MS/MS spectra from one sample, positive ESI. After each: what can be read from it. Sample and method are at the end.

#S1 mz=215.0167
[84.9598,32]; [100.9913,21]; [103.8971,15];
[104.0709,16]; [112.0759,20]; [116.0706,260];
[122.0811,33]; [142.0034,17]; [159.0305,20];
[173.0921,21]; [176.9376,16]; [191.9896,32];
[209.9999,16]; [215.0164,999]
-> Likely inorganic or metal-containing ion. A better scan would help confirm this. tR 0.5 min.

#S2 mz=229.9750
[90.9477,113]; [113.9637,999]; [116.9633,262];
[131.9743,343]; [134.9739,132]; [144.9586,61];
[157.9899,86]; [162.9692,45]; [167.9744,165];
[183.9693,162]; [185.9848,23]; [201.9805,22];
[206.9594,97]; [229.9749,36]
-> Likely inorganic or metal-containing ion. tR 0.5 min.

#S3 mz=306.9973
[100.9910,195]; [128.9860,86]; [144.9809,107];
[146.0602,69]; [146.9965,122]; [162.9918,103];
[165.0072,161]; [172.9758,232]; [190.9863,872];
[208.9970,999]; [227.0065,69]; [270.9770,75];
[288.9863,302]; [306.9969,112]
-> Probably not a sample metabolite as such: calcium adduct ion, CaC8H11O10+. tR 0.5 min.

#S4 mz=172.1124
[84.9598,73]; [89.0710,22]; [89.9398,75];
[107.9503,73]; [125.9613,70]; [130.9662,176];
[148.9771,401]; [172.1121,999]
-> Likely inorganic or metal-containing ion. tR 1.3 min.

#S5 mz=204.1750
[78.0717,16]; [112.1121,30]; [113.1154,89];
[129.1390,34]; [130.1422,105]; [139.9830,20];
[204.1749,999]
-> Low-mass fragments fit 112.1121 C7H14N+. tR 1.6 min.

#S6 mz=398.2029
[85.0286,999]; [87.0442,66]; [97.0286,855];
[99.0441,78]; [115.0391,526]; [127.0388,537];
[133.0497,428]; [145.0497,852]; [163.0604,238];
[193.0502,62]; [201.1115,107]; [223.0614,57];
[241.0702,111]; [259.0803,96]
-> [M+NH4]+ of C16H28O10; a weak lead is C=C(C)CCOC1OC(COC2OCC(O)C(O)C2O)C(O)C(O)C1O or something close to it. Class: Fatty Acyls. tR 1.8 min.
Structure candidates for C16H28O10 [M+NH4]+, most likely first: C=C(C)CCOC1OC(COC2OCC(O)C(O)C2O)C(O)C(O)C1O (8%) | C=C(C)CCOC1OC(COC2OC(CO)C(O)C2O)C(O)C(O)C1O (5%) | CCC=CCOC1OC(COC2OCC(O)C(O)C2O)C(O)C(O)C1O (5%) | not listed (82%)

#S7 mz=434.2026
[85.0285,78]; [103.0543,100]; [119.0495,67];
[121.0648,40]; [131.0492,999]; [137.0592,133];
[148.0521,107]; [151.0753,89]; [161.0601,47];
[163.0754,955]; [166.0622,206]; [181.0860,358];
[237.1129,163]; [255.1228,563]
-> [M+NH4]+ of C19H28O10; a weak lead is COc1cc(C=CCO)ccc1OC(CO)COC1OC(CO)C(O)C(O)C1O or something close to it. tR 1.8 min.
Structure candidates for C19H28O10 [M+NH4]+, most likely first: COc1cc(C=CCO)ccc1OC(CO)COC1OC(CO)C(O)C(O)C1O (28%) | COc1cc(C=CCOC(CO)COC2OC(CO)C(O)C(O)C2O)ccc1O (13%) | not listed (59%)

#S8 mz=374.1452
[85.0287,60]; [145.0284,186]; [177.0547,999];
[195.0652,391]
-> [M+NH4]+ of C16H20O9; a weak lead is COc1cc(C=CC(=O)O)ccc1OC1OC(CO)C(O)C(O)C1O or something close to it. Class: Organooxygen compounds. tR 1.9 min.
Structure candidates for C16H20O9 [M+NH4]+, most likely first: COc1cc(C=CC(=O)O)ccc1OC1OC(CO)C(O)C(O)C1O (61%) | Feruloyl Hexoside, COc1cc(C=CC(=O)OC2OC(CO)C(O)C(O)C2O)ccc1O (12%) | not listed (27%)

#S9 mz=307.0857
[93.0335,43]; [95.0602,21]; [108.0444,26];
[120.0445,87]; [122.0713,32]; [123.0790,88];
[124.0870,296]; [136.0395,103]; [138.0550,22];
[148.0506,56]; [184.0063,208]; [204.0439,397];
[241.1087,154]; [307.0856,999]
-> [M+H]+ of C13H14N4O3S, probably Cc1cc(C)nc(NS(=O)(=O)c2ccc(NC=O)cc2)n1. Class: Benzene and substituted derivatives. tR 2.0 min.
Structure candidates for C13H14N4O3S [M+H]+, most likely first: Cc1cc(C)nc(NS(=O)(=O)c2ccc(NC=O)cc2)n1 (73%) | not listed (27%)

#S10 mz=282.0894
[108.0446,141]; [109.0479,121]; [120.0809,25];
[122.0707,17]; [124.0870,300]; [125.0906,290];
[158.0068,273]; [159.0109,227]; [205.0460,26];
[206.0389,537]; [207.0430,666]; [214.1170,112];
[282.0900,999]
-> Low-mass fragments fit 124.0870 C6H10N3+, 108.0446 C6H6NO+. tR 2.0 min.

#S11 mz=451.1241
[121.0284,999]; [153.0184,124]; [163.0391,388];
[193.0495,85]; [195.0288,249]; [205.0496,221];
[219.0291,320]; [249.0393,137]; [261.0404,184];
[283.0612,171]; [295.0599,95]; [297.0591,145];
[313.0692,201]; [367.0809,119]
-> Tentatively 6C-glucosyl-2-hydroxynaringenin, O=C(CC(=O)c1c(O)cc(O)c(C2OC(CO)C(O)C(O)C2O)c1O)c1ccc(O)cc1 (C21H22O11, [M+H]+). tR 2.1 min.
Structure candidates for C21H22O11 [M+H]+, most likely first: 6C-glucosyl-2-hydroxynaringenin, O=C(CC(=O)c1c(O)cc(O)c(C2OC(CO)C(O)C(O)C2O)c1O)c1ccc(O)cc1 (56%) | O=C1CC(O)(c2ccc(O)cc2)Oc2c1c(O)cc(O)c2C1OC(CO)C(O)C(O)C1O (5%) | not listed (39%)

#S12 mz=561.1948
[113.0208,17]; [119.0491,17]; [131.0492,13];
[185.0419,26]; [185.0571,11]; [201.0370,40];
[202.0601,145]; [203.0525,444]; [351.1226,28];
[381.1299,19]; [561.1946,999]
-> [M+Na]+ of C26H34O12; a weak lead is COc1cc(C(OC2OC(CO)C(O)C(O)C2O)C(CO)Oc2ccc(C=CCO)cc2OC)ccc1O or something close to it. Class: Organooxygen compounds. tR 2.2 min.
Structure candidates for C26H34O12 [M+Na]+, most likely first: COc1cc(C(OC2OC(CO)C(O)C(O)C2O)C(CO)Oc2ccc(C=CCO)cc2OC)ccc1O (23%) | COc1ccc(C(OC2OC(CO)C(O)C(O)C2O)C(CO)Oc2ccc(C=CCO)cc2OC)cc1O (10%) | Citrusin A, COc1cc(C=CCO)ccc1OC(CO)C(O)c1ccc(OC2OC(CO)C(O)C(O)C2O)c(OC)c1 (6%) | COc1cc(C(O)C(COC2OC(CO)C(O)C(O)C2O)Oc2ccc(C=CCO)cc2OC)ccc1O (5%) | not listed (56%)

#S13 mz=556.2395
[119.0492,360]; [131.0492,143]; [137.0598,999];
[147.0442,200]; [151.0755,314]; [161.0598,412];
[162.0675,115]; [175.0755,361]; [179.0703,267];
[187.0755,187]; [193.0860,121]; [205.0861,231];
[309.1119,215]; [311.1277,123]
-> [M+NH4]+ of C26H34O12; a weak lead is COc1cc(C(OC2OC(CO)C(O)C(O)C2O)C(CO)Oc2ccc(C=CCO)cc2OC)ccc1O or something close to it. tR 2.2 min.
Structure candidates for C26H34O12 [M+NH4]+, most likely first: Citrusin A, COc1cc(C=CCO)ccc1OC(CO)C(O)c1ccc(OC2OC(CO)C(O)C(O)C2O)c(OC)c1 (30%) | COc1ccc(C(OC2OC(CO)C(O)C(O)C2O)C(CO)Oc2ccc(C=CCO)cc2OC)cc1O (13%) | COc1cc(C(OC2OC(CO)C(O)C(O)C2O)C(CO)Oc2ccc(C=CCO)cc2OC)ccc1O (11%) | COc1cc(C(O)C(CO)Oc2ccc(C=CCOC3OC(CO)C(O)C(O)C3O)cc2OC)ccc1O (7%) | COc1cc(C(O)C(COC2OC(CO)C(O)C(O)C2O)Oc2ccc(C=CCO)cc2OC)ccc1O (7%) | not listed (32%)

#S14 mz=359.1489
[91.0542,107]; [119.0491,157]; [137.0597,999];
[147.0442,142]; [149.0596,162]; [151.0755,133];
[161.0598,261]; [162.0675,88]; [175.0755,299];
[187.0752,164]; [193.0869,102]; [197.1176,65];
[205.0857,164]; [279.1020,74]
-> Tentatively COc1cc(C(O)C(CO)Oc2ccc(C=CCO)cc2OC)ccc1O (C20H24O7, [M+H-H2O]+). tR 2.2 min.
Structure candidates for C20H24O7 [M+H-H2O]+, most likely first: COc1cc(C(O)C(CO)Oc2ccc(C=CCO)cc2OC)ccc1O (59%) | not listed (41%)

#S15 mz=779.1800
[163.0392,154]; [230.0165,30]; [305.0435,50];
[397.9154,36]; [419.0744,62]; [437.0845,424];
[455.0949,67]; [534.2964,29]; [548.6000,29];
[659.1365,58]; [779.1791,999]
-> [M+Na]+ of C36H36O18; a weak lead is Isovitexin 7-O-(6'''-caffeoyl)-glucopyranoside, O=C(C=Cc1ccc(O)c(O)c1)OCC1OC(Oc2cc3oc(-c4ccc(O)cc4)cc(=O)c3c(O)c2C2OC(CO)C(O)C(O)C2O)C(O)C(O)C1O or something close to it. Class: Flavonoids. tR 2.5 min.
Structure candidates for C36H36O18 [M+Na]+, most likely first: Isovitexin 7-O-(6'''-caffeoyl)-glucopyranoside, O=C(C=Cc1ccc(O)c(O)c1)OCC1OC(Oc2cc3oc(-c4ccc(O)cc4)cc(=O)c3c(O)c2C2OC(CO)C(O)C(O)C2O)C(O)C(O)C1O (13%) | O=C(C=Cc1ccc(O)c(O)c1)OCC1OC(OC2C(c3c(O)cc4oc(-c5ccc(O)cc5)cc(=O)c4c3O)OC(CO)C(O)C2O)C(O)C(O)C1O (6%) | not listed (81%)

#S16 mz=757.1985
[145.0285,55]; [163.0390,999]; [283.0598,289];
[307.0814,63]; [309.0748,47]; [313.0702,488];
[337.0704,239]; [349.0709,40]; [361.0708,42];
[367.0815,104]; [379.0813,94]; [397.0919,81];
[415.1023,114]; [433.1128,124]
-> [M+H]+ of C36H36O18; a weak lead is O=C(C=Cc1ccc(O)c(O)c1)OCC1OC(OC2C(c3c(O)cc4oc(-c5ccc(O)cc5)cc(=O)c4c3O)OC(CO)C(O)C2O)C(O)C(O)C1O or something close to it. Class: Flavonoids. tR 2.5 min.
Structure candidates for C36H36O18 [M+H]+, most likely first: O=C(C=Cc1ccc(O)c(O)c1)OCC1OC(OC2C(c3c(O)cc4oc(-c5ccc(O)cc5)cc(=O)c4c3O)OC(CO)C(O)C2O)C(O)C(O)C1O (23%) | Isovitexin 7-O-(6'''-caffeoyl)-glucopyranoside, O=C(C=Cc1ccc(O)c(O)c1)OCC1OC(Oc2cc3oc(-c4ccc(O)cc4)cc(=O)c3c(O)c2C2OC(CO)C(O)C(O)C2O)C(O)C(O)C1O (8%) | not listed (69%)

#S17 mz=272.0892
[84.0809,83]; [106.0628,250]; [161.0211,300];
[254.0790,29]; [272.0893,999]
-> C13H15NNaO4+; most likely C13H15NO4 as [M+Na]+. No structure assigned. tR 2.6 min.
Structure candidates for C13H15NO4 [M+Na]+, most likely first: 1-(3-hydroxybenzoyl)piperidine-2-carboxylic acid, O=C(O)C1CCCCN1C(=O)c1cccc(O)c1 (17%) | not listed (83%)

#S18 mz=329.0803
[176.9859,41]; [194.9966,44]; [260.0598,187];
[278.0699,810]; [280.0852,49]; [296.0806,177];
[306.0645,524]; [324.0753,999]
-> Likely metal adduct ion. tR 2.6 min.

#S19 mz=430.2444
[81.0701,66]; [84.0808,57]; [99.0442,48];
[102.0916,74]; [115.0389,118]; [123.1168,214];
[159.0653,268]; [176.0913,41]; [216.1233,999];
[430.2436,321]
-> [M+H]+ of C21H35NO8, probably COC(=O)CCC(=O)OCCN1C(C)(C)CC(OC(=O)CCC(=O)OC)CC1(C)C. Class: Carboxylic acids and derivatives. tR 2.6 min.
Structure candidates for C21H35NO8 [M+H]+, most likely first: COC(=O)CCC(=O)OCCN1C(C)(C)CC(OC(=O)CCC(=O)OC)CC1(C)C (78%) | not listed (22%)

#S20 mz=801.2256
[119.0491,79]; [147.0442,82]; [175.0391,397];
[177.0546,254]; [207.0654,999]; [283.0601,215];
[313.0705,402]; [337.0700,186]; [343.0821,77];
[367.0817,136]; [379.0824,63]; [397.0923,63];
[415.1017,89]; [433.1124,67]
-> [M+H]+ of C38H40O19; a weak lead is 6'''-O-Sinapoylsaponarin, COc1cc(C=CC(=O)OCC2OC(Oc3cc4oc(-c5ccc(O)cc5)cc(=O)c4c(O)c3C3OC(CO)C(O)C(O)C3O)C(O)C(O)C2O)cc(OC)c1O or something close to it. Class: Flavonoids. tR 2.6 min.
Structure candidates for C38H40O19 [M+H]+, most likely first: 6'''-O-Sinapoylsaponarin, COc1cc(C=CC(=O)OCC2OC(Oc3cc4oc(-c5ccc(O)cc5)cc(=O)c4c(O)c3C3OC(CO)C(O)C(O)C3O)C(O)C(O)C2O)cc(OC)c1O (15%) | 2''-O-(6-sinapoylglucosyl)isovitexin, COc1cc(C=CC(=O)OCC2OC(OC3C(c4c(O)cc5oc(-c6ccc(O)cc6)cc(=O)c5c4O)OC(CO)C(O)C3O)C(O)C(O)C2O)cc(OC)c1O (9%) | not listed (76%)

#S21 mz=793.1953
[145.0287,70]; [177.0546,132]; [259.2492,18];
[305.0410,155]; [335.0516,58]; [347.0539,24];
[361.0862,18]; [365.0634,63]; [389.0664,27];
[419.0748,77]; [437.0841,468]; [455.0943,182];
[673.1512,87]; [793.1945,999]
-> [M+Na]+ of C37H38O18; a weak lead is 6'''-Feruloylsaponarin, COc1cc(C=CC(=O)OCC2OC(Oc3cc4oc(-c5ccc(O)cc5)cc(=O)c4c(O)c3C3OC(CO)C(O)C(O)C3O)C(O)C(O)C2O)ccc1O or something close to it. Class: Flavonoids. tR 2.7 min.
Structure candidates for C37H38O18 [M+Na]+, most likely first: 2''-O-(6-feruloylglucosyl)isovitexin, COc1cc(C=CC(=O)OCC2OC(OC3C(c4c(O)cc5oc(-c6ccc(O)cc6)cc(=O)c5c4O)OC(CO)C(O)C3O)C(O)C(O)C2O)ccc1O (27%) | 6'''-Feruloylsaponarin, COc1cc(C=CC(=O)OCC2OC(Oc3cc4oc(-c5ccc(O)cc5)cc(=O)c4c(O)c3C3OC(CO)C(O)C(O)C3O)C(O)C(O)C2O)ccc1O (12%) | not listed (61%)

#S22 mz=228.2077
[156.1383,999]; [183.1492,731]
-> Ion formula probably C12H26N3O+. tR 2.9 min.

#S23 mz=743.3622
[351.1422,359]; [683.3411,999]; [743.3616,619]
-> [M+Na]+ of C38H56O13; probably Cucurbitacin B 2-O-beta-D-glucoside, CC(=O)OC(C)(C)C=CC(=O)C(C)(O)C1C(O)CC2(C)C3CC=C4C(CC(OC5OC(CO)C(O)C(O)C5O)C(=O)C4(C)C)C3(C)C(=O)CC12C or a near isomer. Class: Steroids and steroid derivatives. tR 3.7 min.
Structure candidates for C38H56O13 [M+Na]+, most likely first: Cucurbitacin B 2-O-beta-D-glucoside, CC(=O)OC(C)(C)C=CC(=O)C(C)(O)C1C(O)CC2(C)C3CC=C4C(CC(OC5OC(CO)C(O)C(O)C5O)C(=O)C4(C)C)C3(C)C(=O)CC12C (18%) | CC(=O)OC1CC2(C)C3CC=C4C(CC(OC5OC(CO)C(O)C(O)C5O)C(=O)C4(C)C)C3(C)C(=O)CC2(C)C1C(C)(O)C(=O)C=CC(C)(C)O (in silico) (4%) | CC(=O)OC(C)(C)C=CC(=O)C(C)(O)C1C(OC2OC(CO)C(O)C(O)C2O)CC2(C)C3CC=C4C(CC(O)C(=O)C4(C)C)C3(C)C(=O)CC12C (3%) | not listed (75%)

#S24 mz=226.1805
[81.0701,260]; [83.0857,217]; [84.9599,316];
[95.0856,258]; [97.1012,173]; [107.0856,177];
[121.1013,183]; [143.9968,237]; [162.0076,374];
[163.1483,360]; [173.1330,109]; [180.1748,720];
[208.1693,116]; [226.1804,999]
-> Ion formula probably C13H24NO2+. tR 3.7 min.

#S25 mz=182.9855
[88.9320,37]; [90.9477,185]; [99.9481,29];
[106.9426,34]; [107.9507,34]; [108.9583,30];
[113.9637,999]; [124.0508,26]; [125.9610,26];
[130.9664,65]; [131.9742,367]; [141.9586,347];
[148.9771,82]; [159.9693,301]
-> Likely inorganic or metal-containing ion. tR 4.5 min.

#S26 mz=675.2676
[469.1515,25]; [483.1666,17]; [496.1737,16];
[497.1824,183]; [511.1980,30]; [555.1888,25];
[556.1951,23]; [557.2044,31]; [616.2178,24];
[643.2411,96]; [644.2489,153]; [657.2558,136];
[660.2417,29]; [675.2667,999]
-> Tentative formulas, best first: C35H39N4O10+, score 0.15. Neutral losses: H2O to 657.2558, CH4O to 643.2411. tR 4.7 min.

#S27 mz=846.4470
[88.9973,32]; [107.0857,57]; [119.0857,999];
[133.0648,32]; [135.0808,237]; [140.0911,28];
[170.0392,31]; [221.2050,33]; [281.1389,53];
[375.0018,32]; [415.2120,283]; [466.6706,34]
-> Low-mass fragments fit 135.0808 C9H11O+, 119.0857 C9H11+, 107.0857 C8H11+. tR 4.8 min.

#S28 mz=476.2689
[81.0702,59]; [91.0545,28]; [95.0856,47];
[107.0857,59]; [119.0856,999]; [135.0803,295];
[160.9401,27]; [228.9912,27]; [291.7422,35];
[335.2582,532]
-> Tentative formulas, best first: C23H42NO7S+, score 0.70. Low-mass fragments fit 135.0803 C9H11O+, 119.0856 C9H11+, 107.0857 C8H11+, 81.0702 C6H9+. tR 4.8 min.

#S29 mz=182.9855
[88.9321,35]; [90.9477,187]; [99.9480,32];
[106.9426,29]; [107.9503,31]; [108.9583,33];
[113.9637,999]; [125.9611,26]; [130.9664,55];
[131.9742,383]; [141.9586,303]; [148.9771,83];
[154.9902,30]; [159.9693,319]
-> Likely inorganic or metal-containing ion. tR 4.9 min.

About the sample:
Species: Cucumis melo
Instrument: Q Exactive
Study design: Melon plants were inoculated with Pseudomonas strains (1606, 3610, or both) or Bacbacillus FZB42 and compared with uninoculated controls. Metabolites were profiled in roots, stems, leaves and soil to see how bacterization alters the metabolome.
Sample: treatment: uninoculated control; material: stem 2
Study: bacterized plants
MassIVE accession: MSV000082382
